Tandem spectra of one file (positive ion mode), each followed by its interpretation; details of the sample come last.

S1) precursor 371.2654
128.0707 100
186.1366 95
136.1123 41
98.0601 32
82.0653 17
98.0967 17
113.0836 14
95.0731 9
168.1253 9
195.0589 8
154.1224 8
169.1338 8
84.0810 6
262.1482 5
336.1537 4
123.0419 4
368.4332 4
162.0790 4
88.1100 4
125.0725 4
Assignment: Possibly a dimer of the ion at 186.1366. Small ions: 169.1338 C9H17N2O+, 136.1123 C9H14N+, 98.0967 C6H12N+, 84.0810 C5H10N+, 82.0653 C5H8N+. Ranked ion formulas (unconfirmed): C18H35N4O4+, score 0.23. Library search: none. Retention time: 2.4 min.

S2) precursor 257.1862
257.1862 100 C13H25N2O3+ (precursor)
210.1854 71
135.1169 35 C10H15+
154.1592 15 C10H20N+
95.0857 15 C7H11+
153.1275 8 C10H17O+
107.0856 7 C8H11+
93.0700 3 C7H9+
Assignment: Best ion formula, uncertain: C13H25N2O3+. Estimated probability 0.77. Retention time: 2.0 min.

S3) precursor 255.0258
255.0259 100 C10H11N2O2S2+ (precursor)
178.0561 99 C9H10N2S+•
149.0295 46 C8H7NS+•
76.0218 31 C2H6NS+
179.0634 8 C9H11N2S+ (CO2S lost)
104.0165 7 C3H6NOS+
138.1281 5
123.0806 5 C8H11O+
153.1389 4
179.1065 3
193.9729 3
Assignment: Best ion formula, uncertain: C10H11N2O2S2+. Estimated probability 0.76. Retention time: 2.4 min.

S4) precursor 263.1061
245.0965 100 C18H13O+ (H2O lost)
217.1015 84 C17H13+ (CH2O2 lost)
263.1023 48
133.0285 45 C8H5O2+
135.0442 34 C8H7O2+
227.0860 24 C18H11+ (2 H2O lost)
117.0700 21 C9H9+
202.0778 16 C16H10+•
119.0494 16 C8H7O+
115.0544 14 C9H7+
91.0544 14 C7H7+
147.0442 6 C9H7O2+
245.0712 5
219.1172 4 C17H15+ (CO2 lost)
231.0804 4 C17H11O+ (CH4O lost)
228.0947 4
215.0857 4
191.0850 3
Assignment: Ion C18H15O2+, likely [M+H]+ of C18H14O2; structure open. Estimated probability 0.85. Retention time: 2.2 min.

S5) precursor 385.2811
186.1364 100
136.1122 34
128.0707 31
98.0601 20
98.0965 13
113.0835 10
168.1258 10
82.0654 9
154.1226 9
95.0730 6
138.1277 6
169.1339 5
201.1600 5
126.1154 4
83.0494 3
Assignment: Small ions: 138.1277 C9H16N+, 136.1122 C9H14N+, 128.0707 C6H10NO2+, 98.0965 C6H12N+, 82.0654 C5H8N+. Ranked ion formulas (unconfirmed): C19H37N4O4+, score 0.28. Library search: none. Retention time: 2.3 min.

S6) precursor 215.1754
215.1756 100 C11H23N2O2+ (precursor)
88.0758 67 C4H10NO+
123.1169 58 C9H15+ (C2H8N2O2 lost)
112.0758 47 C6H10NO+
169.1338 16 C9H17N2O+ (C2H6O lost)
168.1385 15 C10H18NO+ (CH5NO lost)
123.0806 8 C8H11O+ (C3H12N2O lost)
151.1116 6 C10H15O+ (CH8N2O lost)
138.1278 6 C9H16N+ (C2H7NO2 lost)
97.0649 6 C6H9O+
124.1121 6 C8H14N+ (C3H9NO2 lost)
83.0493 5 C5H7O+
81.0700 4 C6H9+
179.1069 3
95.0857 3 C7H11+
137.0960 3 C9H13O+ (C2H10N2O lost)
94.0652 3 C6H8N+
84.0808 2
133.1012 2
Assignment: Ion C11H23N2O2+, likely [M+H]+ of C11H22N2O2; structure open. Estimated probability 0.88. Retention time: 2.1 min.

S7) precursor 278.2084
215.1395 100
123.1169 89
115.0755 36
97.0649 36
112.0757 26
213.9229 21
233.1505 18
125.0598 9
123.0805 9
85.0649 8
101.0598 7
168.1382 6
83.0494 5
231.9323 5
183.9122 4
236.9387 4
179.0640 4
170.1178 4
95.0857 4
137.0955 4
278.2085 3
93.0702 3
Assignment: Precursor loses C2H7N to 233.1505. Small ions: 123.1169 C9H15+, 115.0755 C6H11O2+, 101.0598 C5H9O2+, 97.0649 C6H9O+, 85.0649 C5H9O+, 83.0494 C5H7O+. No confident formula. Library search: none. Retention time: 2.0 min.

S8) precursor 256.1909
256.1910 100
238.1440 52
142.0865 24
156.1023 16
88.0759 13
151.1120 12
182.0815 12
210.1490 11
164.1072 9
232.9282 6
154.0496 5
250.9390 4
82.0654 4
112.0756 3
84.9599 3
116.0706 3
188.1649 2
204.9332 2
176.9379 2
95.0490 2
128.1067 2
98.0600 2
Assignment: Composition C14H26NO3+; not identified further. Retention time: 2.2 min.

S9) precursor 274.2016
239.1279 100
211.1335 77 C12H19O3+ (C2H9NO lost)
221.1171 63
193.1227 58 C12H17O2+ (C2H11NO2 lost)
97.0650 49 C6H9O+
232.9284 46
107.0492 44 C7H7O+
154.1590 40 C10H20N+
203.1065 36
151.1116 32
175.1116 31 C12H15O+ (C2H13NO3 lost)
274.2009 30 C14H28NO4+ (precursor)
111.0442 27 C6H7O2+
250.9397 24
95.0491 21 C6H7O+
151.0964 21 C6H15O4+
123.0802 18 C8H11O+
186.9221 17
229.0898 17
111.0807 17 C7H11O+
131.0861 16 C10H11+
143.0860 16 C11H11+
Assignment: Composition C14H28NO4+; not identified further. A better scan would help confirm this. Estimated probability 0.91. Retention time: 2.3 min.

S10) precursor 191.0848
114.0551 100 C5H8NO2+ (C2H7NS lost)
191.0840 65 C7H15N2O2S+ (precursor)
120.0480 63 C4H10NOS+ (C3H5NO lost)
103.0214 50 C4H7OS+ (C3H8N2O lost)
149.0744 49 C5H13N2OS+ (C2H2O lost)
105.9630 30
173.0957 21
167.9764 21
132.0477 18 C5H10NOS+ (C2H5NO lost)
174.0580 17 C7H12NO2S+ (NH3 lost)
131.0855 16
114.0374 16 C5H8NS+ (C2H7NO2 lost)
102.0371 15 C4H8NS+ (C3H7NO2 lost)
78.0375 12 C2H8NS+
139.9819 11
116.9662 10
131.0638 9 C5H11N2S+ (C2H4O2 lost)
155.0856 6
140.0303 6
91.0546 6 C7H7+
129.0697 6
149.9528 5
Assignment: Ion C7H15N2O2S+, likely [M+H]+ of C7H14N2O2S; structure open. Class: Carboxylic acids and derivatives. Estimated probability 0.87. Retention time: 2.0 min.
Structure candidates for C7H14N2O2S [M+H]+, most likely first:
  S-[2-(3-aminopropanoylamino)ethyl] ethanethioate, CC(=O)SCCNC(=O)CCN: 0.38
  CC(=O)NCCC(=O)SCCN (in silico): 0.04
  something else: 0.58

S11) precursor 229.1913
184.1333 100 C10H18NO2+ (C2H7N lost)
166.1228 16 C10H16NO+ (C2H9NO lost)
229.1912 11 C12H25N2O2+ (precursor)
84.0446 10 C4H6NO+
102.0551 10 C4H8NO2+
102.0914 6 C5H12NO+
85.0286 5 C4H5O2+
151.0754 4
112.0758 4
211.0750 4
123.0807 4
123.1167 3
Assignment: Best ion formula, uncertain: C12H25N2O2+. Another ion of the same compound would help confirm this. Estimated probability 0.60. Retention time: 2.3 min.

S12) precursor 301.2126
168.1384 100 C10H18NO+
301.2125 57 C15H29N2O4+ (precursor)
110.0965 39 C7H12N+
185.1285 25 C9H17N2O2+
156.1384 17 C9H18NO+
140.1070 12 C8H14NO+
155.1307 9
100.0757 8 C5H10NO+
154.1228 6 C9H16NO+
108.0809 6 C7H10N+
138.1278 5 C9H16N+
112.1122 4
81.0701 4
83.0857 3
98.0965 3
84.0809 3
Assignment: Ion C15H29N2O4+, likely [M+H]+ of C15H28N2O4; structure open. Estimated probability 0.72. Retention time: 2.1 min.

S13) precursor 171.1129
111.0805 100 C7H11O+ (CH4N2O lost)
125.0961 75
88.9527 72
171.1128 70 C8H15N2O2+ (precursor)
153.1024 47 C8H13N2O+ (H2O lost)
111.0554 41 C5H7N2O+ (C3H8O lost)
107.0857 37
93.0699 35 C7H9+ (CH6N2O2 lost)
99.0553 34 C4H7N2O+ (C4H8O lost)
153.0909 30
83.0856 27 C6H11+ (C2H4N2O2 lost)
136.0996 27 C8H12N2+•
97.0648 26 C6H9O+ (C2H6N2O lost)
79.0544 16 C6H7+ (C2H8N2O2 lost)
106.9632 15
156.1025 14
148.0185 13
154.1229 10
94.0651 10 C6H8N+ (C2H7NO2 lost)
135.0803 9
119.0731 8
97.0076 8
Assignment: Ion C8H15N2O2+, likely [M+H]+ of C8H14N2O2; structure open. Estimated probability 0.75. Retention time: 2.1 min.

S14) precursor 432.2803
89.0598 100 C4H9O2+ (*CCOCCO)
133.0860 72 C6H13O3+ (*CCOCCOCCO)
415.2537 22 C18H39O10+ (NH3 lost)
177.1121 22 C8H17O4+ (*CCOCCOCCOCCO)
87.0441 5 C4H7O2+
327.1999 4
283.1766 3
Assignment: [M+NH4]+ of C18H38O10, probably Nonaethylene glycol, OCCOCCOCCOCCOCCOCCOCCOCCOCCO. Class: Organooxygen compounds. Estimated probability 0.88. Retention time: 2.1 min.
Structure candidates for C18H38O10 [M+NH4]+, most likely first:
  Nonaethylene glycol, OCCOCCOCCOCCOCCOCCOCCOCCOCCO: 0.88
  something else: 0.12

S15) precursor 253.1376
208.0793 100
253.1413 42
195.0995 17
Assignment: Precursor loses C2H7N to 208.0793. Ranked ion formulas (unconfirmed): C13H21N2OS+, score 0.13. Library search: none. Retention time: 2.3 min.

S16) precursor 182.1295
182.1291 100 C9H16N3O+ (precursor)
108.0557 19 C5H6N3+ (C4H10O lost)
96.0444 18 C5H6NO+ (C4H10N2 lost)
164.1185 10 C9H14N3+ (H2O lost)
164.0708 8
137.0598 7
109.0648 6 C7H9O+ (C2H7N3 lost)
126.0663 5 C5H8N3O+ (C4H8 lost)
167.0399 3
165.0546 2
136.0756 2 C8H10NO+ (CH6N2 lost)
97.0287 2
81.0702 2 C6H9+
98.0713 2 C4H8N3+ (C5H8O lost)
119.0497 1
81.0337 1 C5H5O+
99.0556 1 C4H7N2O+ (C5H9N lost)
147.0442 1
95.0493 1 C6H7O+ (C3H9N3 lost)
91.0546 1 C7H7+ (C2H9N3O lost)
139.0211 1
79.0547 1 C6H7+
Assignment: Ion C9H16N3O+, likely [M+H]+ of C9H15N3O; structure open. Estimated probability 0.87. Retention time: 2.2 min.

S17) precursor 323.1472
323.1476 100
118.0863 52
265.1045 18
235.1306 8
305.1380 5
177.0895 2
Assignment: Composition C15H24NaO6+; not identified further. A better scan would help confirm this. Retention time: 2.3 min.

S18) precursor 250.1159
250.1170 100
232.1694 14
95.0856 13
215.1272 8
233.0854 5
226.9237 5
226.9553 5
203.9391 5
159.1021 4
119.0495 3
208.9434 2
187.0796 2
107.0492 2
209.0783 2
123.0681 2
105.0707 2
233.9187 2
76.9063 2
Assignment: Best ion formula, uncertain: C10H17N3NaO3+. Another ion of the same compound would help confirm this. Retention time: 2.3 min.

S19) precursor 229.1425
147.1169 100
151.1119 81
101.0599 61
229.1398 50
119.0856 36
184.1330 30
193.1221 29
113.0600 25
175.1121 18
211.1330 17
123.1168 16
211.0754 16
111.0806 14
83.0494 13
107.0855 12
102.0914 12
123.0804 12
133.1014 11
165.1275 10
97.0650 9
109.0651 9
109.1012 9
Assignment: Precursor loses H2O to 211.1330, 2 H2O to 193.1221, 3 H2O to 175.1121, CH2O2 + H2O to 165.1275. Small ions: 151.1119 C10H15O+, 123.1168 C9H15+, 113.0600 C6H9O2+, 111.0806 C7H11O+, 109.1012 C8H13+, 109.0651 C7H9O+, 107.0855 C8H11+, 101.0599 C5H9O2+, 97.0650 C6H9O+, 83.0494 C5H7O+. No confident formula. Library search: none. Retention time: 2.4 min.

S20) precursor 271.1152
271.1161 100 C11H20NaO6+ (precursor)
197.0784 61 C8H14NaO4+ (C3H6O2 lost)
123.0417 33 C5H8NaO2+
253.1253 23
125.0211 17 C4H6NaO3+
137.0574 16 C6H10NaO2+
93.0700 8 C7H9+
211.1439 8
197.1155 7 C9H18NaO3+ (C2H2O3 lost)
95.0491 7 C6H7O+
119.0856 6 C9H11+
208.0977 6
105.0699 6 C8H9+
79.0545 5 C6H7+
113.0597 5 C6H9O2+
175.1122 5
81.0339 4 C5H5O+
83.0108 4 C2H4NaO2+
107.0861 4 C8H11+
97.0646 4 C6H9O+
169.1332 4
81.0702 4 C6H9+
Assignment: Best ion formula, uncertain: C11H20NaO6+. Estimated probability 0.57. Retention time: 2.1 min.

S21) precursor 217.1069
155.0704 100 C8H11O3+ (C2H6O2 lost)
173.0810 98 C8H13O4+ (C2H4O lost)
217.1070 90 C10H17O5+ (precursor)
111.0442 63 C6H7O2+
129.0548 22 C6H9O3+ (C4H8O2 lost)
83.0493 16 C5H7O+
101.0600 14 C5H9O2+
199.0965 13 C10H15O4+ (H2O lost)
89.0598 11 C4H9O2+
97.0650 7 C6H9O+
80.9482 6
127.0757 5 C7H11O2+ (C3H6O3 lost)
79.0545 3
Assignment: [M+H]+ of C10H16O5; best candidate, uncertain: Lactone G (AA-DEG), O=C1CCCCC(=O)OCCOCCO1. Estimated probability 0.62. Retention time: 2.4 min.
Structure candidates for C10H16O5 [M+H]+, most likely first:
  Lactone G (AA-DEG), O=C1CCCCC(=O)OCCOCCO1: 0.62
  something else: 0.38

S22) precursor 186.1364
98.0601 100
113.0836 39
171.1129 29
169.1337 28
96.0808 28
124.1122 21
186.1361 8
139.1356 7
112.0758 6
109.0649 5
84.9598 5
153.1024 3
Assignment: Small ions: 124.1122 C8H14N+. No confident formula. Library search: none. Retention time: 2.1 min.

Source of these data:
Organism: Marinobacter
Acquired on: Q Exactive
Study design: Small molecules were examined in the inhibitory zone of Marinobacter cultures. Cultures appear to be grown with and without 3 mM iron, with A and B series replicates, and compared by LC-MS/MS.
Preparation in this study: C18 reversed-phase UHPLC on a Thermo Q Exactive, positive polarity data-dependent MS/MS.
Title: Bacterial inhibitory zone exp 20190118
Repository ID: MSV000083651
